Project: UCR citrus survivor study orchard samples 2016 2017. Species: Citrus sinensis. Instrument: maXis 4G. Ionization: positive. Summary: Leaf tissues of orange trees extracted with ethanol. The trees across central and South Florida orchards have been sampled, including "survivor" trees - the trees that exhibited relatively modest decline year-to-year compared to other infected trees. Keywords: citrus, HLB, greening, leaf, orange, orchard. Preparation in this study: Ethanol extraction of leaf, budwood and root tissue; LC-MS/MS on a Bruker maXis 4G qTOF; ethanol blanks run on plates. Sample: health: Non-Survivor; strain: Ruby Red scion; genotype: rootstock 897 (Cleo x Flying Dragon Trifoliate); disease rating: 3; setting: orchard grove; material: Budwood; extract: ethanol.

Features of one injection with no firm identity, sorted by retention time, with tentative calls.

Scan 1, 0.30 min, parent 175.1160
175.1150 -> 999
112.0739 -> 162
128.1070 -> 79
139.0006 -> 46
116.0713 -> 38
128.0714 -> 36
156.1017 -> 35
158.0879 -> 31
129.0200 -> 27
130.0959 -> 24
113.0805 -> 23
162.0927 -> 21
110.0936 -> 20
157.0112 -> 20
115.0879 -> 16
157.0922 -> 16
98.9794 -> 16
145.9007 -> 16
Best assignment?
Neutral losses: NH3 to 158.0879. By mass alone: 130.0959 C5H12N3O+, 113.0805 C4H9N4+. No formula scored well. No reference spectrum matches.

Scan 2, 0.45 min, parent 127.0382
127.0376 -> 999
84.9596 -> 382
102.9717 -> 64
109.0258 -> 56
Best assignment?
Ion formula probably C6H7O3+. Possibly formed in the source.

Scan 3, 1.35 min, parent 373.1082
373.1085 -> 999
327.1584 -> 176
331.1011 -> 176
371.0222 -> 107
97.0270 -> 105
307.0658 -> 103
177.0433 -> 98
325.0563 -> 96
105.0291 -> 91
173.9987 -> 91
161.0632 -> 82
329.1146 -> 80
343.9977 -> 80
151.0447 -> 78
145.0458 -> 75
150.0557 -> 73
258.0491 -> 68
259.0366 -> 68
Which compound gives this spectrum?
Ion formula probably C14H22NaO10+. This scan alone may not settle the call.

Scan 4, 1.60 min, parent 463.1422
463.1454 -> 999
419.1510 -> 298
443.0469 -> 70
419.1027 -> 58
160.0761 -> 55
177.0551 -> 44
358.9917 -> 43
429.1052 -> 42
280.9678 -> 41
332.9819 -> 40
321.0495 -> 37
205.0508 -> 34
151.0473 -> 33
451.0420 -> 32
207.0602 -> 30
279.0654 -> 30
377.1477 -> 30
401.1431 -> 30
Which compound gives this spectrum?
Neutral losses: CO2 to 419.1510. No formula scored well. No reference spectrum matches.

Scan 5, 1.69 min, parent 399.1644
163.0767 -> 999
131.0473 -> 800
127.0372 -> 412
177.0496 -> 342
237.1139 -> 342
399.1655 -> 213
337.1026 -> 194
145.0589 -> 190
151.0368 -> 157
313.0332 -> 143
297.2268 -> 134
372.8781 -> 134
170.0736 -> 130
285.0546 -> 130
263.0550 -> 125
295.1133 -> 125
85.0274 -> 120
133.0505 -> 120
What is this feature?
By mass alone: 145.0589 C5H9N2O3+. No formula scored well. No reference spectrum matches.

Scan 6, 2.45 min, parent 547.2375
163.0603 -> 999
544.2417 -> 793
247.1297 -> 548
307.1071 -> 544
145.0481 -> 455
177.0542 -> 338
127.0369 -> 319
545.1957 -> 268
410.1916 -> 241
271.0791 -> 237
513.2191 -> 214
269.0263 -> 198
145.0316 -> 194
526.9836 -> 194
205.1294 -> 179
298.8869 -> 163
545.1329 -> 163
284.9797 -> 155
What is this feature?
No formula scored well. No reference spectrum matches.

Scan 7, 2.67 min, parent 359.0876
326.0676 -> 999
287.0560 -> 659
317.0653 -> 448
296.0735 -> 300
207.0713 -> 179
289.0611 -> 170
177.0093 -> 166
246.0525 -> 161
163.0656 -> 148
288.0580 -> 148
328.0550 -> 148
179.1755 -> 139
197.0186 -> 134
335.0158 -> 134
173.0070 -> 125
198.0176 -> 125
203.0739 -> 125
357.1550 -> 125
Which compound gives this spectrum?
Ion formula probably C20H16NaO5+. Another ion of the same compound would help confirm this. Much of the strong signal is not assigned to this ion.

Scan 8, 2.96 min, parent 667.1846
273.0747 -> 999 = C15H13O5+
325.1017 -> 183
274.0752 -> 169
129.0538 -> 148 = C6H9O3+
521.1304 -> 147 = C24H25O13+
301.0724 -> 134
153.0155 -> 132
338.1083 -> 125
355.1252 -> 125 = C13H23O11+
127.0381 -> 98 = C6H7O3+
209.0729 -> 93
419.1333 -> 93 = C21H23O9+
145.0469 -> 87
175.0392 -> 87 = C10H7O3+
207.0641 -> 84 = C11H11O4+
299.0875 -> 72
303.0710 -> 69 = C12H15O9+
171.0291 -> 66 = C7H7O5+
Best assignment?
Ion formula probably C30H35O17+. Confidence 0.90.
Possible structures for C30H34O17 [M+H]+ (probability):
- 6''-O-Malonylnaringin, CC1OC(OC2C(Oc3cc(O)c4c(c3)OC(c3ccc(O)cc3)CC4=O)OC(COC(=O)CC(=O)O)C(O)C2O)C(O)C(O)C1O, p=0.23
- something else, p=0.77

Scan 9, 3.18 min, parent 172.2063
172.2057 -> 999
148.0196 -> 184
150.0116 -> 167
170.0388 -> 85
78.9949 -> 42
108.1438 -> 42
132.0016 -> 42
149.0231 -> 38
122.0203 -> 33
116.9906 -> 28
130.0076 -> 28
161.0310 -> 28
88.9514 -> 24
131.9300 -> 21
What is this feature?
Ion formula probably C11H26N+.

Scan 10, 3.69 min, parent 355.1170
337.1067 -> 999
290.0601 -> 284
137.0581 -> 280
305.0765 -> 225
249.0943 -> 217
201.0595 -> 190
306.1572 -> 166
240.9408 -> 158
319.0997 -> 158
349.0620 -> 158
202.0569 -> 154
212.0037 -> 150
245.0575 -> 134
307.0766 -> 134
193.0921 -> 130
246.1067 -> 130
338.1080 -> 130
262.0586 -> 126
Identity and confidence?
Ion formula probably C20H19O6+. Much of the strong signal is not assigned to this ion.

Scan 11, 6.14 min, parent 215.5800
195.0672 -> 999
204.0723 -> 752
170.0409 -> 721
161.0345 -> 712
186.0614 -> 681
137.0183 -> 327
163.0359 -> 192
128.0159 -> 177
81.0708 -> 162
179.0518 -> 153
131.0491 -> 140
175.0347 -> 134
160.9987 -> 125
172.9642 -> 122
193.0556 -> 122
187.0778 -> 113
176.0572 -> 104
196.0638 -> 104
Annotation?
No formula scored well. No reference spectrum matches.

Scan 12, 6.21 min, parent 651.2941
337.1405 -> 999
338.1471 -> 158
335.1221 -> 105 = C19H20NaO4+
Annotation?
Composition C38H44NaO8+; not identified further. This scan alone may not settle the call. Confidence 0.91.

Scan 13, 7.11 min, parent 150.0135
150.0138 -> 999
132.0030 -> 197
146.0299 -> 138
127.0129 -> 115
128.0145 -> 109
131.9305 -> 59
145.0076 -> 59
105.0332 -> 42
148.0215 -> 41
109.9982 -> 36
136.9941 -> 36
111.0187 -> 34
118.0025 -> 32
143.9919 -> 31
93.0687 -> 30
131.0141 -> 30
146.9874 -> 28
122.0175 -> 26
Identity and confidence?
Neutral losses: H2O to 132.0030, CO to 122.0175. No formula scored well. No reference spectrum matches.

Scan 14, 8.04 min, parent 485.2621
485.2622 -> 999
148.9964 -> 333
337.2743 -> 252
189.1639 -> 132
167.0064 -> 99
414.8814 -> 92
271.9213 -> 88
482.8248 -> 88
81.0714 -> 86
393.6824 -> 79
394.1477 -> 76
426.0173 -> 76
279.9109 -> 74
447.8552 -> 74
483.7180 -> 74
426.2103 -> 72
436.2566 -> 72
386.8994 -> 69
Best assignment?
Ion formula probably C23H43NaO7P+. This scan alone may not settle the call.

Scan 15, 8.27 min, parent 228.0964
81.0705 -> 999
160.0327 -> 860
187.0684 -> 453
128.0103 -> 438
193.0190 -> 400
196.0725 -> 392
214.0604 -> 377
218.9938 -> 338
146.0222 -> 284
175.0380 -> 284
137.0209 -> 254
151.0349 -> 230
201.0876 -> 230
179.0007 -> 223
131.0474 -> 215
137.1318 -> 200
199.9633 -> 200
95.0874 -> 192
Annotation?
Neutral losses: C5H8 to 160.0327. No formula scored well. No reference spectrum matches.

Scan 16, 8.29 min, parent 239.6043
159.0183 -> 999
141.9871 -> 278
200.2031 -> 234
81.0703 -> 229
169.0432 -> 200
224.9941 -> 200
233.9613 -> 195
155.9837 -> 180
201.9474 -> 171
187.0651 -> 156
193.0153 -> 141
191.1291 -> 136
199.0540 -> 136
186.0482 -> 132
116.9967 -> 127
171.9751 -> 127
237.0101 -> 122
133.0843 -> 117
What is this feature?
No formula scored well. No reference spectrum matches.

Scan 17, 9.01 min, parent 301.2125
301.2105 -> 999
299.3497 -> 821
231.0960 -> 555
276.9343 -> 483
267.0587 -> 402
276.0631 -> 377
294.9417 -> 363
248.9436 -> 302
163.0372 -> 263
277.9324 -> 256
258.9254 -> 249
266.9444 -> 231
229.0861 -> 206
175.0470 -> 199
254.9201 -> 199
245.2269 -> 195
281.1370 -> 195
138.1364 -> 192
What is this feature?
Composition C18H30NaO2+; not identified further. Another ion of the same compound would help confirm this. Much of the strong signal is not assigned to this ion.

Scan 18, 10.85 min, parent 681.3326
635.2864 -> 999 = C37H39N4O6+
575.2656 -> 715 = C35H35N4O4+
636.2916 -> 599
576.2590 -> 372
681.3303 -> 189 = C39H45N4O7+ (precursor)
637.3000 -> 173 = C37H41N4O6+
547.2255 -> 107
487.2079 -> 96
417.2006 -> 92 = C22H29N2O6+
446.1983 -> 92
603.2576 -> 84 = C36H35N4O5+
237.1153 -> 82
353.2795 -> 70
277.0977 -> 64
353.3259 -> 64
635.3998 -> 64
562.7773 -> 62
618.7196 -> 62
Identity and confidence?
Ion formula probably C39H45N4O7+. Confidence 0.65.

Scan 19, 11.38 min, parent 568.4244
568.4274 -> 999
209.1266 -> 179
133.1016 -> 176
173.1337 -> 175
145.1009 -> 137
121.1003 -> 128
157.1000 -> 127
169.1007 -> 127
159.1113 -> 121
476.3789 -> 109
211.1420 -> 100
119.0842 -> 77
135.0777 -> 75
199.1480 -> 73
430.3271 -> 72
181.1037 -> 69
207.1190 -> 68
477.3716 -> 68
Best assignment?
By mass alone: 169.1007 C13H13+, 145.1009 C11H13+, 133.1016 C10H13+. No formula scored well. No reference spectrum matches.

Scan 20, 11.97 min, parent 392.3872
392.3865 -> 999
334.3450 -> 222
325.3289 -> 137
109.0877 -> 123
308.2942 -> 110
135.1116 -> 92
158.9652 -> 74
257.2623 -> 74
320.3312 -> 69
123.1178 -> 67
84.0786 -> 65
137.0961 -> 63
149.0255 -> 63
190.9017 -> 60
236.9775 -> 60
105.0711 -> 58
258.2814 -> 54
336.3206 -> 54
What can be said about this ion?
By mass alone: 135.1116 C5H15N2O2+, 123.1178 C9H15+. No formula scored well. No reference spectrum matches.

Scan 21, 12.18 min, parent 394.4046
394.4040 -> 999 = C26H52NO+ (precursor)
336.3600 -> 177 = C23H46N+
256.2636 -> 65 = C16H34NO+
81.0679 -> 55
337.3605 -> 35
83.0856 -> 32 = C6H11+
294.3123 -> 29 = C20H40N+
112.1117 -> 24 = C7H14N+
84.0869 -> 23
97.0995 -> 23 = C7H13+
322.3402 -> 23
137.1340 -> 21
333.8407 -> 20
280.2986 -> 19 = C19H38N+
240.2687 -> 19 = C16H34N+
269.2188 -> 17
273.0585 -> 17
312.8775 -> 17
Best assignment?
Ion formula probably C26H52NO+. Confidence 0.60.

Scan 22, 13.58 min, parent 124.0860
124.0859 -> 999 = C6H10N3+ (precursor)
83.0603 -> 10 = C4H7N2+
82.0634 -> 5 = C5H8N+
Which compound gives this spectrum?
Ion formula probably C6H10N3+. Possibly formed in the source. Confidence 0.82.

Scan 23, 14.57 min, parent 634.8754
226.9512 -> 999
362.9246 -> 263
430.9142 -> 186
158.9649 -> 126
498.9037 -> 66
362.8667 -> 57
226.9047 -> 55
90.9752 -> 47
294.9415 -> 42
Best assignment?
Reads as inorganic or metal-containing ion. Confidence 0.80.

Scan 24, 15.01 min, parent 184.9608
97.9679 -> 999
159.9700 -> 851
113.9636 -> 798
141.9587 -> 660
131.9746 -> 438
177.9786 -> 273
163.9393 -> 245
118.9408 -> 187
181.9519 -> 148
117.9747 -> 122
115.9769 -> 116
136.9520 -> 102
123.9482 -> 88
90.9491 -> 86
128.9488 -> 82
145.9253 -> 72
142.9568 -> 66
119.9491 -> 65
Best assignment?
Reads as inorganic or metal-containing ion. Confidence 0.80.
